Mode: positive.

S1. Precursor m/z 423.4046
	pk 109.1010 0.226 = C8H13+
	pk 123.1174 0.268 = C9H15+
	pk 149.1356 0.305
	pk 163.1505 0.279
	pk 177.1655 0.237 = C13H21+
	pk 203.1804 0.371 = C15H23+
	pk 205.1972 0.301
	pk 217.1980 0.231
	pk 219.2130 0.241
	pk 423.3992 1.000 = C31H51+ (precursor)
ID: Tentative composition C31H51+. Eluted at 13.7 min.

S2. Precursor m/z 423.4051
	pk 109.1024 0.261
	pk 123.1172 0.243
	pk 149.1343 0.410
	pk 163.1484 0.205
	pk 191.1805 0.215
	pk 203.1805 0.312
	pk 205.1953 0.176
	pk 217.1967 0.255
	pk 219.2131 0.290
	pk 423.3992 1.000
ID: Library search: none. No confident formula. Low-mass fragments fit 163.1484 C12H19+, 123.1172 C9H15+, 109.1024 C8H13+. Eluted at 13.7 min.

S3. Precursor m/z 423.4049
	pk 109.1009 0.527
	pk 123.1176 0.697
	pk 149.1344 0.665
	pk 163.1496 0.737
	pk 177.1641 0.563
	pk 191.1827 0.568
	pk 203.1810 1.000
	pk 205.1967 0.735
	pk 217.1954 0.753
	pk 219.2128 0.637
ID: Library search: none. No confident formula. Low-mass fragments fit 163.1496 C12H19+, 123.1176 C9H15+. Eluted at 13.7 min.

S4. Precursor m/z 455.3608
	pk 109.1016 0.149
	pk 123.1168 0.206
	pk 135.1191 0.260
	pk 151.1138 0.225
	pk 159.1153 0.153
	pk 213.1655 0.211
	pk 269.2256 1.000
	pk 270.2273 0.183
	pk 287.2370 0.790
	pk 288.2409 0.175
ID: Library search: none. Ranked ion formulas (unconfirmed): C29H47N2O2+ (score 0.13, explains 77%). Low-mass fragments fit 109.1016 C8H13+. Eluted at 13.7 min.

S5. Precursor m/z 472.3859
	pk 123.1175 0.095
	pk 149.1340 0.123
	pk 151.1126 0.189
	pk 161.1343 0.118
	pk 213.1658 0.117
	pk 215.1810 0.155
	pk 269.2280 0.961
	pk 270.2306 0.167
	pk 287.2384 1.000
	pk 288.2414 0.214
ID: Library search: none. No confident formula. Low-mass fragments fit 149.1340 C11H17+, 123.1175 C9H15+. Eluted at 13.7 min.

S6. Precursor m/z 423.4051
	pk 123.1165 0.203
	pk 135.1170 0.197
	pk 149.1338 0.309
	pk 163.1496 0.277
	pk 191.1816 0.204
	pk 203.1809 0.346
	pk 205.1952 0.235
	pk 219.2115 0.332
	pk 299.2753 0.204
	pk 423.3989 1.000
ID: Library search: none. No confident formula. Low-mass fragments fit 163.1496 C12H19+, 149.1338 C11H17+. Eluted at 13.7 min.

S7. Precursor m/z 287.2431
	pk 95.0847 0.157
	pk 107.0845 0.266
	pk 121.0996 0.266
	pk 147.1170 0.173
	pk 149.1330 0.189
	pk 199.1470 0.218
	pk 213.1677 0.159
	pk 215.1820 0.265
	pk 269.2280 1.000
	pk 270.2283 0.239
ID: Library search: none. No confident formula. Low-mass fragments fit 149.1330 C11H17+. Eluted at 13.8 min.

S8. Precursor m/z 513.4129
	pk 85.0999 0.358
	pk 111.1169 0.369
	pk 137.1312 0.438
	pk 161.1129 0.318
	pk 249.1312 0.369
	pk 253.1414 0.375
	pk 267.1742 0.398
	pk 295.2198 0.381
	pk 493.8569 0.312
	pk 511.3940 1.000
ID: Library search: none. No confident formula. Low-mass fragments fit 111.1169 C8H15+, 85.0999 C6H13+. Eluted at 13.8 min.

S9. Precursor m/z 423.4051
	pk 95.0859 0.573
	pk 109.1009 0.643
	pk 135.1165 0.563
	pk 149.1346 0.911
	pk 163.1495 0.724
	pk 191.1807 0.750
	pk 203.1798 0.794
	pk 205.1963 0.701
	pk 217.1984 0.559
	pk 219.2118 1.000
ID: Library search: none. No confident formula. Low-mass fragments fit 163.1495 C12H19+, 95.0859 C7H11+. Eluted at 13.8 min.

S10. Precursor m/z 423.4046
	pk 109.1010 0.704 = C8H13+
	pk 123.1163 0.727 = C9H15+
	pk 149.1338 0.698 = C11H17+
	pk 163.1488 0.738 = C12H19+
	pk 191.1807 0.652 = C14H23+
	pk 203.1802 0.834 = C15H23+
	pk 205.1955 0.702 = C15H25+
	pk 217.1952 0.611 = C16H25+
	pk 219.2106 1.000 = C16H27+
	pk 245.2258 0.650 = C18H29+
ID: Tentative composition C31H51+. Eluted at 13.8 min.

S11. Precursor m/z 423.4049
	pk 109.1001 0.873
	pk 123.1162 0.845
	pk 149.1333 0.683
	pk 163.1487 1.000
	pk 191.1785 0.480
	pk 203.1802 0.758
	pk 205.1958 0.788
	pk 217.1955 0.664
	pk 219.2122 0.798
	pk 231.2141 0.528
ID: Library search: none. No confident formula. Low-mass fragments fit 163.1487 C12H19+, 149.1333 C11H17+. Eluted at 13.8 min.

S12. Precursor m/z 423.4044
	pk 109.1013 0.430 = C8H13+
	pk 123.1178 0.595 = C9H15+
	pk 135.1175 0.434 = C10H15+
	pk 149.1332 0.646 = C11H17+
	pk 163.1492 0.779 = C12H19+
	pk 191.1805 0.441 = C14H23+
	pk 203.1803 1.000 = C15H23+
	pk 205.1965 0.498 = C15H25+
	pk 217.1975 0.506
	pk 219.2131 0.625
ID: Tentative composition C31H51+. Eluted at 13.9 min.

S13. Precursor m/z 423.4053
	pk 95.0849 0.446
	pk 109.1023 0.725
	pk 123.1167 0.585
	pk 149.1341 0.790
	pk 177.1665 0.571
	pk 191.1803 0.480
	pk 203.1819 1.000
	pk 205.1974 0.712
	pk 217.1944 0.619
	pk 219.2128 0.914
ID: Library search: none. No confident formula. Low-mass fragments fit 149.1341 C11H17+, 109.1023 C8H13+. Eluted at 13.9 min.

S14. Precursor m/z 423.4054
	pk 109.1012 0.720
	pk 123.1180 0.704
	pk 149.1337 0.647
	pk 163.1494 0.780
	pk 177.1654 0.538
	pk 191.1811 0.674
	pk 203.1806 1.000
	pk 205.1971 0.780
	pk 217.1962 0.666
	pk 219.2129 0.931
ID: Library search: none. No confident formula. Low-mass fragments fit 163.1494 C12H19+, 149.1337 C11H17+, 123.1180 C9H15+. Eluted at 13.9 min.

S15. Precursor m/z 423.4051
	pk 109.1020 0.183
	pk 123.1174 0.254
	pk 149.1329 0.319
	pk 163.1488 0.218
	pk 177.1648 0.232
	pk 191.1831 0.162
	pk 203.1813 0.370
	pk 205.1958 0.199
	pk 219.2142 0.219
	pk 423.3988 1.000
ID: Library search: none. No confident formula. Low-mass fragments fit 163.1488 C12H19+, 149.1329 C11H17+, 123.1174 C9H15+, 109.1020 C8H13+. Eluted at 13.9 min.

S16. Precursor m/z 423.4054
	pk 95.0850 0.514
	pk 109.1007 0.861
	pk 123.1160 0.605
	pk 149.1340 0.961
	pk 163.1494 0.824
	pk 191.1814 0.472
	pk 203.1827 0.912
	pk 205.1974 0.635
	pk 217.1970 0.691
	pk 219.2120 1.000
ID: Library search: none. No confident formula. Low-mass fragments fit 163.1494 C12H19+, 149.1340 C11H17+. Eluted at 13.9 min.

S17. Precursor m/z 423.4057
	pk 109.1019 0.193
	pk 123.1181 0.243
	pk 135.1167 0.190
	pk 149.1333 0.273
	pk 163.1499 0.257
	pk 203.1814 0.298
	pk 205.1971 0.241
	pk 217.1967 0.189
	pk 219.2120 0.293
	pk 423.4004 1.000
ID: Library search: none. No confident formula. Low-mass fragments fit 149.1333 C11H17+, 123.1181 C9H15+, 109.1019 C8H13+. Eluted at 13.9 min.

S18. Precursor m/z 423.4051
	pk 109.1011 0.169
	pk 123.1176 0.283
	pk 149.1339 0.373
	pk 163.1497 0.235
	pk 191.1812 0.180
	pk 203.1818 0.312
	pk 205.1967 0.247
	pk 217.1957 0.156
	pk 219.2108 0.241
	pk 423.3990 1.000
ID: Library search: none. No confident formula. Low-mass fragments fit 163.1497 C12H19+, 149.1339 C11H17+, 123.1176 C9H15+. Eluted at 13.9 min.

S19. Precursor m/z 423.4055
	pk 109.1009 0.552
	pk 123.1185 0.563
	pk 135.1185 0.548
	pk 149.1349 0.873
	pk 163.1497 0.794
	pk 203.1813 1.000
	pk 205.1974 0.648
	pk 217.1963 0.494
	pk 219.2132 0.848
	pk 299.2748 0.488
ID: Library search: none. No confident formula. Low-mass fragments fit 163.1497 C12H19+. Eluted at 13.9 min.

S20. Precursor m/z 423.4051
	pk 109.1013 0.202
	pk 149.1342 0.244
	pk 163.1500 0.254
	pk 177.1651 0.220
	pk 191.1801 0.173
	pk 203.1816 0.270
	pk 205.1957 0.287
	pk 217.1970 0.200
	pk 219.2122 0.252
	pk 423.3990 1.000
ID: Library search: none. No confident formula. Eluted at 13.9 min.

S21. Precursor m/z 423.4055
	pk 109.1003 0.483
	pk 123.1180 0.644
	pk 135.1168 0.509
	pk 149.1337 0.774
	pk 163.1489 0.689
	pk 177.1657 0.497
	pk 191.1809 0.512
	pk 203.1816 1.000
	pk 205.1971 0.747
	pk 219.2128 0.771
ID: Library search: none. No confident formula. Low-mass fragments fit 163.1489 C12H19+, 149.1337 C11H17+, 123.1180 C9H15+. Eluted at 13.9 min.

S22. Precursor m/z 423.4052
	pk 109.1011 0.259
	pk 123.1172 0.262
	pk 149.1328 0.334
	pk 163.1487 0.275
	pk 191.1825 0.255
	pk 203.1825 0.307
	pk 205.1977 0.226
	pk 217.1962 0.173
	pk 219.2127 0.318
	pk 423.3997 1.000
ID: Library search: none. No confident formula. Low-mass fragments fit 163.1487 C12H19+, 149.1328 C11H17+, 123.1172 C9H15+. Eluted at 14.0 min.

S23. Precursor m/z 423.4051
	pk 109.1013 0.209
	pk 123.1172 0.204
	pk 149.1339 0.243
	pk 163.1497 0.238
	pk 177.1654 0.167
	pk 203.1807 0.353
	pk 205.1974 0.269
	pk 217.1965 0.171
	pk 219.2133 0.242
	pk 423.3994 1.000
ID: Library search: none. No confident formula. Low-mass fragments fit 163.1497 C12H19+, 149.1339 C11H17+, 123.1172 C9H15+. Eluted at 14.0 min.

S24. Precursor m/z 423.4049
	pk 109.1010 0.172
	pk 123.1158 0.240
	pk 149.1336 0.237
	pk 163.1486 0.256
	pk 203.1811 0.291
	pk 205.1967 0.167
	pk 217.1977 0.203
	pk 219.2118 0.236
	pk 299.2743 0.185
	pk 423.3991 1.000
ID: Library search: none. No confident formula. Low-mass fragments fit 163.1486 C12H19+, 149.1336 C11H17+. Eluted at 14.0 min.

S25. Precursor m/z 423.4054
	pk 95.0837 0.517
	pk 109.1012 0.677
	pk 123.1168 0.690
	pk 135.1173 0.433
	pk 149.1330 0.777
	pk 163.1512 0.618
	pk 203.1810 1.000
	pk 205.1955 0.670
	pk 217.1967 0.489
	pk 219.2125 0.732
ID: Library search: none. No confident formula. Low-mass fragments fit 149.1330 C11H17+, 135.1173 C10H15+. Eluted at 14.0 min.

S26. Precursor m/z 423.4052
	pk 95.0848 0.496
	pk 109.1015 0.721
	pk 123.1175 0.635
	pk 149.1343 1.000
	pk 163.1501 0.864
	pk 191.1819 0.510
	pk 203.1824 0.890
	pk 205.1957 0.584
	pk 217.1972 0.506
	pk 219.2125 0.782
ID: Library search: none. No confident formula. Low-mass fragments fit 123.1175 C9H15+, 109.1015 C8H13+. Eluted at 14.0 min.

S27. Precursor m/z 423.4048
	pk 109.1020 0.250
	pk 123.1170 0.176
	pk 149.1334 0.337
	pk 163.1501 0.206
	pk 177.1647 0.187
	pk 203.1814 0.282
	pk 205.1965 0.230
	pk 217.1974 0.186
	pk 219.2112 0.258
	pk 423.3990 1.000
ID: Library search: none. No confident formula. Low-mass fragments fit 149.1334 C11H17+, 109.1020 C8H13+. Eluted at 14.0 min.

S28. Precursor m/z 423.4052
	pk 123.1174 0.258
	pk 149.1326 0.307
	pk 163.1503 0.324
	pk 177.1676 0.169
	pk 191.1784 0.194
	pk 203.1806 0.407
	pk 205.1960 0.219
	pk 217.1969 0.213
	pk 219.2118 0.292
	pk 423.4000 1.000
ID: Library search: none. No confident formula. Low-mass fragments fit 123.1174 C9H15+. Eluted at 14.0 min.

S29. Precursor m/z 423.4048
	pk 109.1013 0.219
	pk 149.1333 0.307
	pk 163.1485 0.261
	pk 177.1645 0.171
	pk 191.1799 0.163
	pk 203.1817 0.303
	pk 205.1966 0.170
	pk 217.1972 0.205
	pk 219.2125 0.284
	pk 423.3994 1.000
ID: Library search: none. No confident formula. Low-mass fragments fit 163.1485 C12H19+, 149.1333 C11H17+. Eluted at 14.0 min.

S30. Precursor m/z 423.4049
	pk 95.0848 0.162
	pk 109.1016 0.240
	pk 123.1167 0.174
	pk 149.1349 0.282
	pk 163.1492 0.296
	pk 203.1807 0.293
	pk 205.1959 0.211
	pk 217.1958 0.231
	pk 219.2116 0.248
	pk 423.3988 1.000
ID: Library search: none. No confident formula. Low-mass fragments fit 163.1492 C12H19+, 109.1016 C8H13+. Eluted at 14.0 min.

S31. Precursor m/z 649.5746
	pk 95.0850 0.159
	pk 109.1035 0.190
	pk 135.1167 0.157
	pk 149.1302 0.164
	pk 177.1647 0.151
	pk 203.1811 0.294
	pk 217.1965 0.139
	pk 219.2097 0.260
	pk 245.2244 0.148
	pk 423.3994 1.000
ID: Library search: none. No confident formula. Eluted at 14.1 min.

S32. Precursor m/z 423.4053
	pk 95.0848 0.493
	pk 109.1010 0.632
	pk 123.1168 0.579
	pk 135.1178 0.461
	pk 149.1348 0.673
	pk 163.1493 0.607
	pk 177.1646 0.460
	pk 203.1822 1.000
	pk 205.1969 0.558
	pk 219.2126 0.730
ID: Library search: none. No confident formula. Low-mass fragments fit 163.1493 C12H19+, 135.1178 C10H15+. Eluted at 14.1 min.

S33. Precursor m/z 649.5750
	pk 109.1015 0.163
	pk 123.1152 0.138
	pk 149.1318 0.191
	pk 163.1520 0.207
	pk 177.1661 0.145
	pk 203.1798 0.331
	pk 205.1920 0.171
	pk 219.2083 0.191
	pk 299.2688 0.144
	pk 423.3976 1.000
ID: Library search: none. No confident formula. Low-mass fragments fit 109.1015 C8H13+. Eluted at 14.1 min.

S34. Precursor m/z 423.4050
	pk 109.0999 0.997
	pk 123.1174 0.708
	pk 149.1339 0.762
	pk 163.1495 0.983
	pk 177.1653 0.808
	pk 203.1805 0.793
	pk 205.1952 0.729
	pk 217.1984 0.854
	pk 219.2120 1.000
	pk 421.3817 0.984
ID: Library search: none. No confident formula. Low-mass fragments fit 163.1495 C12H19+, 149.1339 C11H17+, 123.1174 C9H15+. Eluted at 14.1 min.

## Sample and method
Species: Euphorbia myrsinites
MS platform: Maxis II q-TOF
Preparation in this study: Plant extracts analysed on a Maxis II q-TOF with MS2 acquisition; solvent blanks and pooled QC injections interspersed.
Sample metadata: material: stem
Title: Various plant parts
